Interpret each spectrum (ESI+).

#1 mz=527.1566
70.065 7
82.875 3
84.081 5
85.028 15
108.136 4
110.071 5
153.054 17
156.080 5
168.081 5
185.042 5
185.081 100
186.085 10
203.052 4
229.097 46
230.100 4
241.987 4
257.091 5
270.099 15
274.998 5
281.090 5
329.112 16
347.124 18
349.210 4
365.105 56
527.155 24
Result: Neutral losses: C6H10O5 to 365.105. Fragments with one fitting formula: 85.028 C4H5O2+, 70.065 C4H8N+. tR 111 s.

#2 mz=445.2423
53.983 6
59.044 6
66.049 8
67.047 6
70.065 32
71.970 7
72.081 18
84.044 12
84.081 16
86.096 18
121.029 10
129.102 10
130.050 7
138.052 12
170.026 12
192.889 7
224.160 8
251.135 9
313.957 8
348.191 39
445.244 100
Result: Tentative composition C21H34N4NaO5+. This ion alone may not settle the call. tR 114 s.
Assigned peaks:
  70.065: C4H8N+
  72.081: C4H10N+
  84.044: C4H6NO+
  84.081: C5H10N+
  86.096: C5H12N+
  121.029: C7H5O2+
  129.102: C6H13N2O+
  130.050: C5H8NO3+
  138.052: C5H9NNaO2+
  224.160: C8H22N3O4+
  251.135: C8H19N4O5+
  445.244: C21H34N4NaO5+ (precursor)

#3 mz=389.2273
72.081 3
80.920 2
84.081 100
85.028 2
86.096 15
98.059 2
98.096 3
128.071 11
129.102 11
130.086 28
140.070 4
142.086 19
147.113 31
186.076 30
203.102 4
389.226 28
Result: Ion C18H33N2O7+, likely [M+H]+ of C18H32N2O7; structure open. Likely class: Carboxylic acids and derivatives. This scan alone may not settle the call. tR 104 s.
Assigned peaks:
  84.081: C5H10N+
  86.096: C5H12N+
  128.071: C6H10NO2+
  129.102: C6H13N2O+
  130.086: C6H12NO2+
  140.070: C7H10NO2+
  142.086: C7H12NO2+
  147.113: C6H15N2O2+
  186.076: C8H12NO4+
  389.226: C18H33N2O7+ (precursor)

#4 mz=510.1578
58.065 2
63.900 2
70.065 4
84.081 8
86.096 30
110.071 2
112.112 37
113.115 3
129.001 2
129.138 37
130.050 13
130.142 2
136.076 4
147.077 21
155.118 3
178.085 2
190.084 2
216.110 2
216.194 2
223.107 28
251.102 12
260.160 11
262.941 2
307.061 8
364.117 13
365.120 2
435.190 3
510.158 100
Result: Fragments with one fitting formula: 155.118 C8H15N2O+, 147.077 C5H11N2O3+, 136.076 C8H10NO+, 130.050 C5H8NO3+, 129.138 C7H17N2+, 112.112 C7H14N+, 110.071 C5H8N3+, 86.096 C5H12N+, 84.081 C5H10N+, 70.065 C4H8N+. tR 113 s.

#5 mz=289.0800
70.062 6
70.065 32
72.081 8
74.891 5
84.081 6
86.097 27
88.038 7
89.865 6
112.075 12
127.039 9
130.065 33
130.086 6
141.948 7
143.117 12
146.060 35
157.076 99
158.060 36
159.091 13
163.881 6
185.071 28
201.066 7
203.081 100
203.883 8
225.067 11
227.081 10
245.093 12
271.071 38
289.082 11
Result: Tentative composition C14H13N2O5+. tR 112 s.
Assigned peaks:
  70.065: C4H8N+
  88.038: C3H6NO2+
  127.039: C6H7O3+
  130.065: C9H8N+
  146.060: C9H8NO+
  157.076: C10H9N2+
  158.060: C10H8NO+
  159.091: C10H11N2+
  185.071: C11H9N2O+
  201.066: C11H9N2O2+ (C3H4O3 lost)
  203.081: C11H11N2O2+ (C3H2O3 lost)
  225.067: C13H9N2O2+ (CH2O2 + H2O lost)
  227.081: C13H11N2O2+ (CH2O3 lost)
  245.093: C13H13N2O3+ (CO2 lost)
  271.071: C14H11N2O4+ (H2O lost)
  289.082: C14H13N2O5+ (precursor)

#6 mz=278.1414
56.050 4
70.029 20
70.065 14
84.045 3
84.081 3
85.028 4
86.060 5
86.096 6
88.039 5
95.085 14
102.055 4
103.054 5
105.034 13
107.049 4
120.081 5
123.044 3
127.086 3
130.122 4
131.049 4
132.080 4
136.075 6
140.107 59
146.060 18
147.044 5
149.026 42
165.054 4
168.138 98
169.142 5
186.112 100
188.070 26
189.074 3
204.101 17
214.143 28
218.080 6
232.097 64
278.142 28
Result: Fragments with one fitting formula: 168.138 C10H18NO+, 140.107 C8H14NO+, 95.085 C7H11+, 88.039 C3H6NO2+, 86.096 C5H12N+, 70.065 C4H8N+, 70.029 C3H4NO+. tR 112 s.

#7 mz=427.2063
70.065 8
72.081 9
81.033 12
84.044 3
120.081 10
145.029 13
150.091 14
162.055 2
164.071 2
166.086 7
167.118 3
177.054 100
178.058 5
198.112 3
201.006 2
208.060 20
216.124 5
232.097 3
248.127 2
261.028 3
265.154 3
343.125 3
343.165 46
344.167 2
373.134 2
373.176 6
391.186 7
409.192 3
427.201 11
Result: Ion C20H31N2O8+, likely [M+H]+ of C20H30N2O8; structure open. tR 110 s.
Assigned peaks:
  70.065: C4H8N+
  72.081: C4H10N+
  81.033: C5H5O+
  120.081: C8H10N+
  145.029: C9H5O2+
  150.091: C9H12NO+
  166.086: C9H12NO2+
  177.054: C10H9O3+
  208.060: C10H10NO4+
  216.124: C10H18NO4+
  343.165: C19H23N2O4+ (CH8O4 lost)
  373.176: C20H25N2O5+ (3 H2O lost)
  391.186: C20H27N2O6+ (2 H2O lost)
Ranked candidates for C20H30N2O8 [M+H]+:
  COc1cc(C=CC(=O)NCCCCNCC(=O)C(O)C(O)C(O)CO)ccc1O (in silico) 18%
  none of these 82%

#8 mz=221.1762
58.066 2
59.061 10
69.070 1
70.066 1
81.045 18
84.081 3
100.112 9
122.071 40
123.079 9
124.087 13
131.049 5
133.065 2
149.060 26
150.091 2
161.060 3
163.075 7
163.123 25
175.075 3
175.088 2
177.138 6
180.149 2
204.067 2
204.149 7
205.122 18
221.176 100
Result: Neutral losses: NH3 to 204.149. Fragments with one fitting formula: 163.123 C10H15N2+, 124.087 C6H10N3+, 122.071 C6H8N3+, 100.112 C6H14N+, 84.081 C5H10N+, 81.045 C4H5N2+, 59.061 C2H7N2+. tR 112 s.

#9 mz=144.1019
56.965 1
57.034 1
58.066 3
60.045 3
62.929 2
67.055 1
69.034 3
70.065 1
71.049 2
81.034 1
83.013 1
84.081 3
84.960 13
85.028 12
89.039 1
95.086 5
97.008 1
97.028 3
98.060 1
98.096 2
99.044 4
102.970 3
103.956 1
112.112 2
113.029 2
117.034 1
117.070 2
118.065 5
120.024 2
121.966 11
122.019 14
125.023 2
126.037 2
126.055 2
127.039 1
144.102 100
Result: Tentative composition C7H14NO2+. The call may need more than this one scan. tR 109 s.

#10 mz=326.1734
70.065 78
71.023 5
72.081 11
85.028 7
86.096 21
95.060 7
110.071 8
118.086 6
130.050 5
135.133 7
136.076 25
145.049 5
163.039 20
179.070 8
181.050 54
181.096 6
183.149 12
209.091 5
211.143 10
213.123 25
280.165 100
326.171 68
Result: Tentative composition C15H24N3O5+. tR 108 s.
Assigned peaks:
  70.065: C4H8N+
  72.081: C4H10N+
  85.028: C4H5O2+
  86.096: C5H12N+
  95.060: C5H7N2+
  110.071: C5H8N3+
  118.086: C5H12NO2+
  130.050: C5H8NO3+
  136.076: C8H10NO+
  145.049: C6H9O4+
  163.039: C9H7O3+
  179.070: C10H11O3+
  181.050: C9H9O4+
  181.096: C9H13N2O2+
  183.149: C10H19N2O+
  209.091: C10H13N2O3+
  211.143: C11H19N2O2+
  213.123: C10H17N2O3+
  280.165: C14H22N3O3+ (CH2O2 lost)
  326.171: C15H24N3O5+ (precursor)

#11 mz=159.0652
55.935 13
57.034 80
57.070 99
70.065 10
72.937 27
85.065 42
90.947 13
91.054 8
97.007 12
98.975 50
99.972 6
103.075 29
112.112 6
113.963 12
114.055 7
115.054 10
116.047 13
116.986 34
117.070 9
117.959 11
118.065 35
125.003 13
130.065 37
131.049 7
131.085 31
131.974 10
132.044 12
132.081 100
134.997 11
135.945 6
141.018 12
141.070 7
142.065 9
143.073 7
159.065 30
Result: Neutral losses: C2H2O3 to 85.065. Fragments with one fitting formula: 114.055 C5H8NO2+, 103.075 C5H11O2+, 91.054 C7H7+, 85.065 C5H9O+, 57.070 C4H9+, 57.034 C3H5O+. tR 111 s.

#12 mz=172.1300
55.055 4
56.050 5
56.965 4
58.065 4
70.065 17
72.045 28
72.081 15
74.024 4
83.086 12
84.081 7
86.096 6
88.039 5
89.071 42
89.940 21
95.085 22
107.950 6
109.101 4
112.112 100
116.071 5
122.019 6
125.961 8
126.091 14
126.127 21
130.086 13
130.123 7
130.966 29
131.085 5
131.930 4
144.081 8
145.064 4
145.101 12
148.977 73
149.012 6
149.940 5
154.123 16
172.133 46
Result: Ion C9H18NO2+, likely [M+H]+ of C9H17NO2; structure open. tR 109 s.
Assigned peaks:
  55.055: C4H7+
  56.050: C3H6N+
  70.065: C4H8N+
  72.045: C3H6NO+
  72.081: C4H10N+
  74.024: C2H4NO2+ (C7H14 lost)
  83.086: C6H11+ (C3H7NO2 lost)
  84.081: C5H10N+ (C4H8O2 lost)
  86.096: C5H12N+ (C4H6O2 lost)
  88.039: C3H6NO2+ (C6H12 lost)
  95.085: C7H11+ (C2H7NO2 lost)
  112.112: C7H14N+ (C2H4O2 lost)
  116.071: C5H10NO2+ (C4H8 lost)
  126.091: C7H12NO+ (C2H6O lost)
  126.127: C8H16N+ (CH2O2 lost)
  130.086: C6H12NO2+ (C3H6 lost)
  130.123: C7H16NO+ (C2H2O lost)
  154.123: C9H16NO+ (H2O lost)
  172.133: C9H18NO2+ (precursor)

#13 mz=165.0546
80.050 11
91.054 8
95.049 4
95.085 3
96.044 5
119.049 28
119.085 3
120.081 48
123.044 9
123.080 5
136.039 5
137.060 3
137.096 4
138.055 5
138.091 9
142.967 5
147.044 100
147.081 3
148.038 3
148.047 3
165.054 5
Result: Neutral losses: H2O to 147.044, CH2O2 to 119.049. Fragments with one fitting formula: 123.044 C7H7O2+, 91.054 C7H7+. tR 105 s.

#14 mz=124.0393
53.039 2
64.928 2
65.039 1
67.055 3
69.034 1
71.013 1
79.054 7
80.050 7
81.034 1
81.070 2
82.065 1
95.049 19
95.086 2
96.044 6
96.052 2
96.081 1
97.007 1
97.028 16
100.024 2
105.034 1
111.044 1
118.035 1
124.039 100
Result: The ion is C6H6NO2+. tR 107 s.

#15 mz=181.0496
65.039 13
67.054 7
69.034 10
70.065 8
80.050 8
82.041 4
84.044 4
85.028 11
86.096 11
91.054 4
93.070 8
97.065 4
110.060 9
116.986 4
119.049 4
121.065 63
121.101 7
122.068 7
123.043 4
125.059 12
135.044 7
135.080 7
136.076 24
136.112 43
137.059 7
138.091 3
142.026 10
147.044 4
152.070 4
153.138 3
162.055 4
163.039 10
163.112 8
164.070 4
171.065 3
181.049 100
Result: Neutral losses: H2O to 163.039, CO2 to 137.059, CH2O2 to 135.044. Fragments with one fitting formula: 125.059 C7H9O2+, 121.065 C8H9O+, 93.070 C7H9+, 91.054 C7H7+, 85.028 C4H5O2+, 69.034 C4H5O+, 67.054 C5H7+, 65.039 C5H5+. tR 112 s.

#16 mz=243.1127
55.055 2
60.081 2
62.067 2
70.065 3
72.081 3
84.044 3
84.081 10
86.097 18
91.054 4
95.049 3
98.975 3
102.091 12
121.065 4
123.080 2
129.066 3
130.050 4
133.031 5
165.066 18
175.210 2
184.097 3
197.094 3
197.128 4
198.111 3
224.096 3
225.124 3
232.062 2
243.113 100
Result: Tentative formulas, best first: C14H15N2O2+ 0.48. Neutral losses: C6H6 to 165.066. Fragments with one fitting formula: 121.065 C8H9O+, 102.091 C5H12NO+, 95.049 C6H7O+, 91.054 C7H7+, 86.097 C5H12N+, 84.081 C5H10N+, 84.044 C4H6NO+, 72.081 C4H10N+, 70.065 C4H8N+, 60.081 C3H10N+, 55.055 C4H7+. tR 110 s.

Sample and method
Source given for the study: C57BL/6N
Acquired on: Q Exactive
Preparation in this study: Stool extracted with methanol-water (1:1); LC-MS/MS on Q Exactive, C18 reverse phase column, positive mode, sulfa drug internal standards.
Run details: time: surgery; extract: methanol-water (1:1); material: control food; method: C18 reverse phase, positive mode, Q Exactive; latitude and longitude as deposited: 42.06 N, 87.67 W
Dataset: ONR Primary - Stool
Accession: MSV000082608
